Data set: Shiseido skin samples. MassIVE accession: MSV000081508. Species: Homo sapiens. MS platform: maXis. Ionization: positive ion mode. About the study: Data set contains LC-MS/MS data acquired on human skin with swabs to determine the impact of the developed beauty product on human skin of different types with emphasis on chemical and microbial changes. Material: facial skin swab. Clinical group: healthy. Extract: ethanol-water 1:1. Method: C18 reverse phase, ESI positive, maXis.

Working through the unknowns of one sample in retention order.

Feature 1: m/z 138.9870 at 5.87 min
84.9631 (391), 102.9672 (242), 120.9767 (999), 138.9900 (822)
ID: Likely inorganic or metal-containing ion. This scan alone may not settle the call. (p = 0.76)

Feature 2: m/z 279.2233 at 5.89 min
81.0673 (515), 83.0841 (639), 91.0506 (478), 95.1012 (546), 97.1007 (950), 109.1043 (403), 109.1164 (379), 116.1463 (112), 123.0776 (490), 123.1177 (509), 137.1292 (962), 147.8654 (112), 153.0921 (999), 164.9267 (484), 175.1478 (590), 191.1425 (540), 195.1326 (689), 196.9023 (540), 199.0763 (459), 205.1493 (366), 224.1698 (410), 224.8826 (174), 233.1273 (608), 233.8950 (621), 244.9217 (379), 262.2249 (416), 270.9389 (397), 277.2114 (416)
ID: No confident match or formula.

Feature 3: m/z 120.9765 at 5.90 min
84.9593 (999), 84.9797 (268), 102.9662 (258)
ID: Likely inorganic or metal-containing ion. This scan alone may not settle the call. (p = 0.72)

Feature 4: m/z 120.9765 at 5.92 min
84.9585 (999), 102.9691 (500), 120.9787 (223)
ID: Likely inorganic or metal-containing ion. This scan alone may not settle the call. (p = 0.70)

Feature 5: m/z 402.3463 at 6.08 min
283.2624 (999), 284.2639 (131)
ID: Best ion formula, uncertain: C23H46NO4+. What was isolated is the M+2 isotope of that ion. (p = 0.56)

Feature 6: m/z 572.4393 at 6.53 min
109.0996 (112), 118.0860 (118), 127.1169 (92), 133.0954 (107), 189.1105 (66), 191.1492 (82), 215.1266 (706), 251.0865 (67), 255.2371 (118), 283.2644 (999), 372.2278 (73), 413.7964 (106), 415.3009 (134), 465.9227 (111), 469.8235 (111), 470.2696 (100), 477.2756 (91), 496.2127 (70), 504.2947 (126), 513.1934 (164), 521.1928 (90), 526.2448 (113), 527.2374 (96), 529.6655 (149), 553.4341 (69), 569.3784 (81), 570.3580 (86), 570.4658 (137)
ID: Fragments with one fitting formula: 133.0954 C5H13N2O2+, 118.0860 C5H12NO2+.

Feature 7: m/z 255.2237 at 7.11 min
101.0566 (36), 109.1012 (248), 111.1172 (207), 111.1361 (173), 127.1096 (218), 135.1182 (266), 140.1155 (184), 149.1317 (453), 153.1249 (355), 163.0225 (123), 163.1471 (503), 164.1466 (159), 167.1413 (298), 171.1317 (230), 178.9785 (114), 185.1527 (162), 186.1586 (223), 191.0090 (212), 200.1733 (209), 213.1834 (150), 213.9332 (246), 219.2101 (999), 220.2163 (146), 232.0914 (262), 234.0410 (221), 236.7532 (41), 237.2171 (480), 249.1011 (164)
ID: Unknown.

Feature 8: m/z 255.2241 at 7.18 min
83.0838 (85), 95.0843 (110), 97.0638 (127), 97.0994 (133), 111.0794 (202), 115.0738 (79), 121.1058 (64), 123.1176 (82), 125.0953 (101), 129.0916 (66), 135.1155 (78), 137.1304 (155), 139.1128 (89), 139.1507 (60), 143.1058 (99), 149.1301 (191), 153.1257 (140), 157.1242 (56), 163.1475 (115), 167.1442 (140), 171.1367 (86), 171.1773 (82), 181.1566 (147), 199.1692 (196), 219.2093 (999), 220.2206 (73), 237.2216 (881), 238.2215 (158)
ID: Unassigned.

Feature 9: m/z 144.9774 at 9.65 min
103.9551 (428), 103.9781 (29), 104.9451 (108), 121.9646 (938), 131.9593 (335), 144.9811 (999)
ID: Likely inorganic or metal-containing ion. This scan alone may not settle the call. (p = 0.75)

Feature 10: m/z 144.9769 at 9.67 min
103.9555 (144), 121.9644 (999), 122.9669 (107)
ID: Likely inorganic or metal-containing ion. This scan alone may not settle the call. (p = 0.57)

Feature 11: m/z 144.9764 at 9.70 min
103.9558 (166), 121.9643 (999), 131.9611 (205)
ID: Likely inorganic or metal-containing ion. This scan alone may not settle the call. (p = 0.73)

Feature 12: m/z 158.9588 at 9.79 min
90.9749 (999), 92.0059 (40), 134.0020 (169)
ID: Likely inorganic or metal-containing ion. This scan alone may not settle the call. (p = 0.74)

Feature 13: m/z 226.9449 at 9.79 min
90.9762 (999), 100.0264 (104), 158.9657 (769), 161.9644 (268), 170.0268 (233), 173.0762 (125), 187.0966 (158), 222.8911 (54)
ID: Likely inorganic or metal-containing ion. This scan alone may not settle the call. (p = 0.76)

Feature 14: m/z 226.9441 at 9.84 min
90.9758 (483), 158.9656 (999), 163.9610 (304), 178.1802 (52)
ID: Likely inorganic or metal-containing ion. This scan alone may not settle the call. (p = 0.78)
